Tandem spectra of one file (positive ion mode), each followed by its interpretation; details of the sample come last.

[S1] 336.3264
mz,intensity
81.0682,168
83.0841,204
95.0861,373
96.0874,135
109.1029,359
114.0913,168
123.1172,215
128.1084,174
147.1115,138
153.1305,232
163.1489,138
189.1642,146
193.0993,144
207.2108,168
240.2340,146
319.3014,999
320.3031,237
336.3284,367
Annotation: Tentatively the lipid FA 22:2 amide (C22H41NO, [M+H]+). RT = 411 s

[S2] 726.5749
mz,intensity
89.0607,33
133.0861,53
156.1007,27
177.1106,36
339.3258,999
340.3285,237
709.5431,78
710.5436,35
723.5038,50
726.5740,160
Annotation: C38H80NO11+; most likely C38H76O11 as [M+NH4]+. No structure assigned. (p = 0.77). RT = 414 s.
Chance of each structure for C38H76O11 [M+NH4]+: CCCCCCCCC=CCCCCCCCCOCCOCCOCCOCCOCCOCCOCCOCCOCCOCCO: 0.23; CCCCCCCCCCCCCCCCCCCC(=O)OCCOCCOCCOCCOCCOCCOCCOCCOCCO (in silico): 0.11; none of these: 0.66
Peak assignments: m/z 726.5740 C38H80NO11+ (precursor); m/z 709.5431 C38H77O11+; m/z 339.3258 C22H43O2+

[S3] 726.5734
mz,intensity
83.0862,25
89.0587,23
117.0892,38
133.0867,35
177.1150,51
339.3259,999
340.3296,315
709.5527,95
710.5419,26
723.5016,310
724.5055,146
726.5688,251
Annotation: C38H80NO11+; most likely C38H76O11 as [M+NH4]+. No structure assigned. (p = 0.75). RT = 416 s.
Chance of each structure for C38H76O11 [M+NH4]+: CCCCCCCCC=CCCCCCCCCOCCOCCOCCOCCOCCOCCOCCOCCOCCOCCO: 0.23; CCCCCCCCCCCCCCCCCCCC(=O)OCCOCCOCCOCCOCCOCCOCCOCCOCCO (in silico): 0.11; none of these: 0.66
Peak assignments: m/z 726.5688 C38H80NO11+ (precursor); m/z 339.3259 C22H43O2+

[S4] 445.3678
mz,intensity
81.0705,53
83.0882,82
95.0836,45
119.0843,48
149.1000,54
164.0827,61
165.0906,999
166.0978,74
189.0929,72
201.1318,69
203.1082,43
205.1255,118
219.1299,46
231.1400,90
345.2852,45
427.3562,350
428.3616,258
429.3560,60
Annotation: Composition C29H49O3+; not identified further. A better scan would help confirm this. (p = 0.95). RT = 418 s.
Peak assignments: m/z 427.3562 C29H47O2+; m/z 165.0906 C10H13O2+; m/z 81.0705 C6H9+

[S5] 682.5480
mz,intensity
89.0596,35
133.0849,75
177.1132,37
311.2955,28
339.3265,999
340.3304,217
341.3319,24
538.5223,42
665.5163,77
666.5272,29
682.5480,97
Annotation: C36H76NO10+; most likely C36H72O10 as [M+NH4]+. No structure assigned. (p = 0.87). RT = 419 s.
Chance of each structure for C36H72O10 [M+NH4]+: CCCCCCCCCCCCCCCCCCCC(=O)OCCOCCOCCOCCOCCOCCOCCOCCO (in silico): 0.18; CCCCCCCCC=CCCCCCCCCOCCOCCOCCOCCOCCOCCOCCOCCOCCO: 0.05; none of these: 0.77
Peak assignments: m/z 682.5480 C36H76NO10+ (precursor); m/z 665.5163 C36H73O10+; m/z 538.5223 C34H68NO3+; m/z 339.3265 C22H43O2+

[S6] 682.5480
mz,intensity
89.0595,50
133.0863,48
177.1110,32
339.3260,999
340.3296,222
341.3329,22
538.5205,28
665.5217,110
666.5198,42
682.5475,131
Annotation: C36H76NO10+; most likely C36H72O10 as [M+NH4]+. No structure assigned. (p = 0.87). RT = 420 s.
Chance of each structure for C36H72O10 [M+NH4]+: CCCCCCCCCCCCCCCCCCCC(=O)OCCOCCOCCOCCOCCOCCOCCOCCO (in silico): 0.18; CCCCCCCCC=CCCCCCCCCOCCOCCOCCOCCOCCOCCOCCOCCOCCO: 0.05; none of these: 0.77
Peak assignments: m/z 682.5475 C36H76NO10+ (precursor); m/z 665.5217 C36H73O10+; m/z 339.3260 C22H43O2+

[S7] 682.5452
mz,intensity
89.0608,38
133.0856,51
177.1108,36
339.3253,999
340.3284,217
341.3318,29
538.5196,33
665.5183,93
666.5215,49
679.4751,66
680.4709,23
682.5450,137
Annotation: C36H76NO10+; most likely C36H72O10 as [M+NH4]+. No structure assigned. Another ion of the same compound would help confirm this. (p = 0.71). RT = 421 s.
Peak assignments: m/z 682.5450 C36H76NO10+ (precursor); m/z 665.5183 C36H73O10+; m/z 339.3253 C22H43O2+

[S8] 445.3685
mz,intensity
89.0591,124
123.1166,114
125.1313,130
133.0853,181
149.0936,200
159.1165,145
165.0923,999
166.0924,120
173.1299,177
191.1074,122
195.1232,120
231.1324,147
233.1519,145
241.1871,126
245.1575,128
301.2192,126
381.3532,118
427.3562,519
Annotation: Ion formula probably C29H49O3+. RT = 428 s

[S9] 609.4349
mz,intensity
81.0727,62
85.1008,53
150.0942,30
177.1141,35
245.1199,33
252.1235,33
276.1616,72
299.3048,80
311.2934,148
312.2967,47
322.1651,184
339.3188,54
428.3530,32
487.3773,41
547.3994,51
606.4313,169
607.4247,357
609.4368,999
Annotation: Fragments with one fitting formula: 85.1008 C6H13+. Formula: undetermined. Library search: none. RT = 429 s

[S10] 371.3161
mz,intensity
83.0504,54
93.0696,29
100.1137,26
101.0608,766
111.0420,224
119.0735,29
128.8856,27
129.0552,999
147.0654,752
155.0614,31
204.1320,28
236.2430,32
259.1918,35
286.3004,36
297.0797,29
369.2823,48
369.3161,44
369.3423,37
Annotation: [M+H]+ of C22H42O4, probably Di(2-ethylhexyl) adipate, CCCCC(CC)COC(=O)CCCCC(=O)OCC(CC)CCCC. Class: Fatty Acyls. (p = 0.82). RT = 431 s.
Chance of each structure for C22H42O4 [M+H]+: Di(2-ethylhexyl) adipate, CCCCC(CC)COC(=O)CCCCC(=O)OCC(CC)CCCC: 0.82; none of these: 0.18
Peak assignments: m/z 147.0654 C6H11O4+; m/z 129.0552 C6H9O3+

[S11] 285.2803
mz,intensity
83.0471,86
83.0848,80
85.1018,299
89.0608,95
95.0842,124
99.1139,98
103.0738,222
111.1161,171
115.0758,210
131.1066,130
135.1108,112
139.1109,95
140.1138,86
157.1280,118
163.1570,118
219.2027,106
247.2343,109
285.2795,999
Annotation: C18H37O2+; most likely C18H36O2 as [M+H]+. No structure assigned. RT = 434 s

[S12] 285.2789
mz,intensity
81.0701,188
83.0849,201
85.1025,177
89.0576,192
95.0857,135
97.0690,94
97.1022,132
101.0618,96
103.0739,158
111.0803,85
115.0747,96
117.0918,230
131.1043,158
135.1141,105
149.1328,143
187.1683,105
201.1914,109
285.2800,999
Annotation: C18H37O2+; most likely C18H36O2 as [M+H]+. No structure assigned. RT = 435 s

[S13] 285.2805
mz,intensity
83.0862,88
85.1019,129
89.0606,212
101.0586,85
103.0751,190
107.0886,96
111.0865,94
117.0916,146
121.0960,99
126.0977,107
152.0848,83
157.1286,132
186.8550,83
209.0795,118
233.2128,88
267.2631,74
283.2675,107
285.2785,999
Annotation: Composition C18H37O2+; not identified further. A better scan would help confirm this. RT = 437 s

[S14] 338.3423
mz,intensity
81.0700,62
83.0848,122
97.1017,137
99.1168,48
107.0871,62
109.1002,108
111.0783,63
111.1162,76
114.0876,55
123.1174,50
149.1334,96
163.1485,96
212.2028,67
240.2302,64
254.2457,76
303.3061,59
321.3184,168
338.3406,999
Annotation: Composition C22H44NO+; not identified further. RT = 440 s

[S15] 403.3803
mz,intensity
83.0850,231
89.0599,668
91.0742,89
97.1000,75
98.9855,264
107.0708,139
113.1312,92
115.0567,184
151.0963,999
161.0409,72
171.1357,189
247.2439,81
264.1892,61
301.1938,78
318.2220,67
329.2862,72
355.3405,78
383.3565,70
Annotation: C24H51O4+; most likely C24H50O4 as [M+H]+. No structure assigned. A better scan would help confirm this. (p = 0.85). RT = 440 s.
Chance of each structure for C24H50O4 [M+H]+: 2-[2-(2-octadecoxyethoxy)ethoxy]ethanol, CCCCCCCCCCCCCCCCCCOCCOCCOCCO: 0.31; 1-[2-[2-(2-nonoxyethoxy)ethoxy]ethoxy]nonane, CCCCCCCCCOCCOCCOCCOCCCCCCCCC: 0.03; none of these: 0.66
Peak assignments: m/z 151.0963 C6H15O4+; m/z 107.0708 C4H11O3+; m/z 83.0850 C6H11+

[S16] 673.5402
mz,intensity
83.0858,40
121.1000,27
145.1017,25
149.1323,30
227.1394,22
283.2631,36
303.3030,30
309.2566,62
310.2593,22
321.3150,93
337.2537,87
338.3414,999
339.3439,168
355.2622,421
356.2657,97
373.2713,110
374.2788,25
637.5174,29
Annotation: Composition C42H73O6+; not identified further. A better scan would help confirm this. Some main peaks are unassigned, so the spectrum may be mixed. RT = 444 s

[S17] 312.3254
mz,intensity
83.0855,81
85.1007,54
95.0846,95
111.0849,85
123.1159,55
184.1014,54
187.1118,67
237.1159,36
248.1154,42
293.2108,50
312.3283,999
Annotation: Ion formula probably C20H42NO+. RT = 447 s

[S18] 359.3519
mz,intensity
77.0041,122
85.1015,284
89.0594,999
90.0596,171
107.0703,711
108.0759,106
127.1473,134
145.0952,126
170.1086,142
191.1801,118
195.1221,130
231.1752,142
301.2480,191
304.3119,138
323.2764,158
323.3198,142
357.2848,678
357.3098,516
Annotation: Ion formula probably C22H47O3+. RT = 449 s

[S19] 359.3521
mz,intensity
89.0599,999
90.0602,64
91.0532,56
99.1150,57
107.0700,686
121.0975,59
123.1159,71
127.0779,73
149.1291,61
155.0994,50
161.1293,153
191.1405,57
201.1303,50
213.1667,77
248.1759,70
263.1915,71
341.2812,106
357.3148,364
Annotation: C22H47O3+; most likely C22H46O3 as [M+H]+. No structure assigned. A better scan would help confirm this. (p = 0.88). RT = 449 s.
Chance of each structure for C22H46O3 [M+H]+: 2-(2-octadecoxyethoxy)ethanol, CCCCCCCCCCCCCCCCCCOCCOCCO: 0.39; 2-[2-(16-methylheptadecoxy)ethoxy]ethanol, CC(C)CCCCCCCCCCCCCCCOCCOCCO: 0.04; none of these: 0.57
Peak assignments: m/z 123.1159 C9H15+; m/z 107.0700 C4H11O3+

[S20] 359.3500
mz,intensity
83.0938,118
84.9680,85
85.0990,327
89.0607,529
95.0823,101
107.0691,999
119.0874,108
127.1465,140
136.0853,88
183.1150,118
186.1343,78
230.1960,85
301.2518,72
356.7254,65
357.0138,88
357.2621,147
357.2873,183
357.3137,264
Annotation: Ion formula probably C22H47O3+. A better scan would help confirm this. RT = 451 s

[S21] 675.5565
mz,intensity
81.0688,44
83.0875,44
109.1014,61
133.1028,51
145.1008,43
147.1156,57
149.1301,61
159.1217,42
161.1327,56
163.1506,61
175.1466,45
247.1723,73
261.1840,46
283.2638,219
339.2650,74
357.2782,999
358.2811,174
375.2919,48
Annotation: Ion formula probably C42H75O6+. A better scan would help confirm this. (p = 0.69). RT = 458 s.
Peak assignments: m/z 357.2782 C24H37O2+; m/z 283.2638 C18H35O2+; m/z 261.1840 C17H25O2+; m/z 161.1327 C12H17+; m/z 145.1008 C11H13+; m/z 109.1014 C8H13+

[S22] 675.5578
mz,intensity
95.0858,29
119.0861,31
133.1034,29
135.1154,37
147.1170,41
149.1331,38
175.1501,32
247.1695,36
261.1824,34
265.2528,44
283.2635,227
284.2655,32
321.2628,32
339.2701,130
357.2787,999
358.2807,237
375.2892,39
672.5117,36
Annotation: C42H75O6+; most likely C42H74O6 as [M+H]+. No structure assigned. Class: Steroids and steroid derivatives. (p = 0.89). RT = 460 s.
Chance of each structure for C42H74O6 [M+H]+: CCCCCCC(O)CCCCCCCCCCC(=O)OC1CCC2(C)C(CCC3C2CC(O)C2(C)C(C(C)CCC(=O)O)CCC32)C1 (in silico): 0.08; CCCCCCC(O)CCCCCCCCCCC(=O)OC1CCC2(C)C(C1)CC(O)C1C2CCC2(C)C(C(C)CCC(=O)O)CCC12 (in silico): 0.06; none of these: 0.86
Peak assignments: m/z 357.2787 C24H37O2+; m/z 339.2701 C24H35O+; m/z 283.2635 C18H35O2+; m/z 265.2528 C18H33O+; m/z 147.1170 C11H15+

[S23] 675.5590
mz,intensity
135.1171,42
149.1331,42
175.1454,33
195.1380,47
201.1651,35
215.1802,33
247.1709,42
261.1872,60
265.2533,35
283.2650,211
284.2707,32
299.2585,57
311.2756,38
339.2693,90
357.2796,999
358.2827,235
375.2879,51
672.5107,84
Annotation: C42H75O6+; most likely C42H74O6 as [M+H]+. No structure assigned. Class: Steroids and steroid derivatives. (p = 0.88). RT = 461 s.
Chance of each structure for C42H74O6 [M+H]+: CCCCCCC(O)CCCCCCCCCCC(=O)OC1CCC2(C)C(CCC3C2CC(O)C2(C)C(C(C)CCC(=O)O)CCC32)C1 (in silico): 0.08; CCCCCCC(O)CCCCCCCCCCC(=O)OC1CCC2(C)C(C1)CC(O)C1C2CCC2(C)C(C(C)CCC(=O)O)CCC12 (in silico): 0.06; none of these: 0.86
Peak assignments: m/z 375.2879 C24H39O3+; m/z 357.2796 C24H37O2+; m/z 339.2693 C24H35O+; m/z 299.2585 C18H35O3+; m/z 195.1380 C12H19O2+; m/z 149.1331 C11H17+; m/z 135.1171 C10H15+

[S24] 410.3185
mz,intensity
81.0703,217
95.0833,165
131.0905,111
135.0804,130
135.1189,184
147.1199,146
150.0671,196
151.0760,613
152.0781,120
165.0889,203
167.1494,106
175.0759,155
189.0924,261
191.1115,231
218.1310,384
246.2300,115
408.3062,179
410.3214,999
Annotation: Fragments with one fitting formula: 81.0703 C6H9+. Formula: undetermined. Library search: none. RT = 462 s

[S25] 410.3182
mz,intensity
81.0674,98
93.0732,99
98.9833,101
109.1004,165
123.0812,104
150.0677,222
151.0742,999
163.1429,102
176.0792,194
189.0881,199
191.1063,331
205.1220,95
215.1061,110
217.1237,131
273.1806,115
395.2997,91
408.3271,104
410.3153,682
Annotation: Fragments with one fitting formula: 123.0812 C8H11O+, 109.1004 C8H13+. Formula: undetermined. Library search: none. RT = 463 s

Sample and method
Organism or sample type: Homo sapiens
MS platform: maXis
Material: feces (swab extract)
Extract: 90% ethanol-water
Study: AMG Veg 500 09222016
Repository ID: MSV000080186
